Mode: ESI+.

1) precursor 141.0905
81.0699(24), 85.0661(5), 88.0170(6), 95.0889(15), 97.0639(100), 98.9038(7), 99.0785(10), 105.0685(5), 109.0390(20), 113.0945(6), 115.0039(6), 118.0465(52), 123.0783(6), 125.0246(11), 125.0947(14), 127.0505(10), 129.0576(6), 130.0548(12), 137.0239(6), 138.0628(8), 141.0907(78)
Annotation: Composition C8H13O2+; not identified further. A better scan would help confirm this. Retention 0.9 min.

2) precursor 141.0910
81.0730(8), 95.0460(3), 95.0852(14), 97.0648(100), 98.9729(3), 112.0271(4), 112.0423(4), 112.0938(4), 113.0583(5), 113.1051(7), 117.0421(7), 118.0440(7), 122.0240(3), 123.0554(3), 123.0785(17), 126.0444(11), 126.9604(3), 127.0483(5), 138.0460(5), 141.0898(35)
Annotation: Composition C8H13O2+; not identified further. A better scan would help confirm this. Retention 1.1 min.
Assigned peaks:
95.0852 C7H11+ (loss of CH2O2)
97.0648 C6H9O+ (loss of C2H4O)
113.0583 C6H9O2+ (loss of C2H4)
141.0898 precursor

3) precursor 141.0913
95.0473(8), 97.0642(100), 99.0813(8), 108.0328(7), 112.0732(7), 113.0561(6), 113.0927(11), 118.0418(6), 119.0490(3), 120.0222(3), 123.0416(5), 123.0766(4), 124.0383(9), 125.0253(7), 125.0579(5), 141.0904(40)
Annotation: Composition C8H13O2+; not identified further. A better scan would help confirm this. Retention 0.6 min.
Assigned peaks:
97.0642 C6H9O+ (loss of C2H4O)
141.0904 precursor

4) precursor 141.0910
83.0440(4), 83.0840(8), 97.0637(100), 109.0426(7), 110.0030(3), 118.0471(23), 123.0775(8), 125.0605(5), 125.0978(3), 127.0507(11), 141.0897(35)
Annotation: Composition C8H13O2+; not identified further. A better scan would help confirm this. Retention 1.0 min.
Assigned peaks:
97.0637 C6H9O+ (loss of C2H4O)
141.0897 precursor

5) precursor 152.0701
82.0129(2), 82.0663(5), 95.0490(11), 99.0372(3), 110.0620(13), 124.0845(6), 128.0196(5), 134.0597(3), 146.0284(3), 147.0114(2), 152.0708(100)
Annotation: Ion C8H10NO2+, likely [M+H]+ of C8H9NO2; structure open. Retention 0.6 min.

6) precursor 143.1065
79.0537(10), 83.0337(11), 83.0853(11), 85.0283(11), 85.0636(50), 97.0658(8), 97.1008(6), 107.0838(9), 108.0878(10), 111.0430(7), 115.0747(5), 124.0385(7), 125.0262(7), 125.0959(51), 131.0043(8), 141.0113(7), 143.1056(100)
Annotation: Ion C8H15O2+, likely [M+H]+ of C8H14O2; structure open. Retention 0.7 min.
Possible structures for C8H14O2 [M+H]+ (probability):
CCCC1CCCC(=O)O1, p=22%
6-Methylheptan-2,4-dione, CC(=O)CC(=O)CC(C)C, p=8%
gamma-Octanolactone, CCCCC1CCC(=O)O1, p=5%
other, p=65%
Assigned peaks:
79.0537 C6H7+ (loss of C2H8O2)
83.0853 C6H11+ (loss of C2H4O2)
85.0283 C4H5O2+ (loss of C4H10)
85.0636 C5H9O+ (loss of C3H6O)
97.1008 C7H13+ (loss of CH2O2)
115.0747 C6H11O2+ (loss of C2H4)
125.0959 C8H13O+ (loss of H2O)
143.1056 precursor

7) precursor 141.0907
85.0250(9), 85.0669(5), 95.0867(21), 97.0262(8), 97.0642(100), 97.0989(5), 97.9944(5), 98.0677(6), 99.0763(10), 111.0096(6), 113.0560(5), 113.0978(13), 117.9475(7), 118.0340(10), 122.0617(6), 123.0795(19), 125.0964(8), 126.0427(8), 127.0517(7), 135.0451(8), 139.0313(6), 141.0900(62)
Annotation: Composition C8H13O2+; not identified further. A better scan would help confirm this. Retention 1.1 min.
Assigned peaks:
97.0642 C6H9O+ (loss of C2H4O)
123.0795 C8H11O+ (loss of H2O)
141.0900 precursor

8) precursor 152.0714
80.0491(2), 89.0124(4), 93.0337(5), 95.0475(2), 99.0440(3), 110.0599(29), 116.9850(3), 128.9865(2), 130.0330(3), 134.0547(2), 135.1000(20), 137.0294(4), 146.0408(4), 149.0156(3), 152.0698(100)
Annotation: Composition C8H10NO2+; not identified further. A better scan would help confirm this. Retention 0.7 min.

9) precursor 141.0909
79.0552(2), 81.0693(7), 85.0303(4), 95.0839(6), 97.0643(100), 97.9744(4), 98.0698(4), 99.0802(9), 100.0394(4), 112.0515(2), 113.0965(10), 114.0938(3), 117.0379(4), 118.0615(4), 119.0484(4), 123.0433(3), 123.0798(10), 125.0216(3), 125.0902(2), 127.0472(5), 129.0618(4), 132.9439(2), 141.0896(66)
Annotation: Composition C8H13O2+; not identified further. A better scan would help confirm this. Retention 1.0 min.
Assigned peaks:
81.0693 C6H9+ (loss of C2H4O2)
97.0643 C6H9O+ (loss of C2H4O)
99.0802 C6H11O+ (loss of C2H2O)
113.0965 C7H13O+ (loss of CO)
123.0798 C8H11O+ (loss of H2O)
141.0896 precursor

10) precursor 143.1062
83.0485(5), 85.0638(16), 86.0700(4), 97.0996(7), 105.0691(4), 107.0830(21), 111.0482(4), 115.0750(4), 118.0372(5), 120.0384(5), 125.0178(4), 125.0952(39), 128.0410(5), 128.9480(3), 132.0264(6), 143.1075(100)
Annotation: Neutral losses: H2O to 125.0952, CH2O2 to 97.0996. By mass alone: 115.0750 C6H11O2+, 83.0485 C5H7O+. Retention 0.8 min.

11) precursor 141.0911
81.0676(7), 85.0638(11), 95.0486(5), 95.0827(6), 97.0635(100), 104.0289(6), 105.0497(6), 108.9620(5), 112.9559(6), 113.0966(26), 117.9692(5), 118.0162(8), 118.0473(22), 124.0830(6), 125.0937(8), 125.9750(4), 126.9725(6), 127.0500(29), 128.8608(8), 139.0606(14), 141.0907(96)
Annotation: Composition C8H13O2+; not identified further. A better scan would help confirm this. Retention 1.0 min.
Assigned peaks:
85.0638 C5H9O+ (loss of C3H4O)
95.0486 C6H7O+ (loss of C2H6O)
97.0635 C6H9O+ (loss of C2H4O)
141.0907 precursor

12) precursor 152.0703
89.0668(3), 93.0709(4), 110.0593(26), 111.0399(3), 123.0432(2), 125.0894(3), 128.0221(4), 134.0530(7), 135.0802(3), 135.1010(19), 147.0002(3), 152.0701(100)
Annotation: [M+H]+ of C8H9NO2; best candidate, uncertain: 3-Acetamidophenol, CC(=O)Nc1cccc(O)c1. Retention 0.7 min.

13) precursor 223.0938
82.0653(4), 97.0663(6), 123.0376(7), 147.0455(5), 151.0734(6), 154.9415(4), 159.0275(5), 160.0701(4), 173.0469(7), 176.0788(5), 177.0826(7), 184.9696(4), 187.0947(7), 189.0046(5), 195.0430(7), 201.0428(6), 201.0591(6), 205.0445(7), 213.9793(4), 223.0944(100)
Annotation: Tentative composition C10H16NaO4+. A better scan would help confirm this. Retention 1.1 min.

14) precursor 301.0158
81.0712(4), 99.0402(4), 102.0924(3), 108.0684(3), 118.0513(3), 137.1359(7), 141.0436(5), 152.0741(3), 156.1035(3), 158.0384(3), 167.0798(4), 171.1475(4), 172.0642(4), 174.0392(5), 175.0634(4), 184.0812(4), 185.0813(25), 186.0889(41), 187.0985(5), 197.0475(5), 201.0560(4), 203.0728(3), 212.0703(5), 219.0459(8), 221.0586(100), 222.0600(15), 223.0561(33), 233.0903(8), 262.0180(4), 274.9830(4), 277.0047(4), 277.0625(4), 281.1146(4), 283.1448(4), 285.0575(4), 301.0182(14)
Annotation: Neutral losses: SO3 to 221.0586. Retention 0.7 min.

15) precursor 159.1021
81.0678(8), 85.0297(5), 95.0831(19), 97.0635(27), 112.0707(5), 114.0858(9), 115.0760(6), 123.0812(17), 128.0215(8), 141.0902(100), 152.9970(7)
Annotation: Composition C8H15O3+; not identified further. A better scan would help confirm this. Retention 1.0 min.
Assigned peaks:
97.0635 C6H9O+ (loss of C2H6O2)
141.0902 C8H13O2+ (loss of H2O)

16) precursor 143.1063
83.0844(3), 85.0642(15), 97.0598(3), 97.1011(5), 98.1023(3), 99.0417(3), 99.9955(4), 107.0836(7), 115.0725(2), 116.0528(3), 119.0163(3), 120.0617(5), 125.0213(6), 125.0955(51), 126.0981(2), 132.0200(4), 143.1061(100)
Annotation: Ion C8H15O2+, likely [M+H]+ of C8H14O2; structure open. A better scan would help confirm this. Retention 0.8 min.
Possible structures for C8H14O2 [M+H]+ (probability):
gamma-Octanolactone, CCCCC1CCC(=O)O1, p=9%
3,6-Octanedione, CCC(=O)CCC(=O)CC, p=4%
6-methylheptane-2,5-dione, CC(=O)CCC(=O)C(C)C, p=3%
3-methylheptane-2,6-dione, CC(=O)CCC(C)C(C)=O, p=3%
2,5-Octanedione, CCCC(=O)CCC(C)=O, p=3%
other, p=78%
Assigned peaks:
83.0844 C6H11+ (loss of C2H4O2)
85.0642 C5H9O+ (loss of C3H6O)
97.1011 C7H13+ (loss of CH2O2)
125.0955 C8H13O+ (loss of H2O)
143.1061 precursor
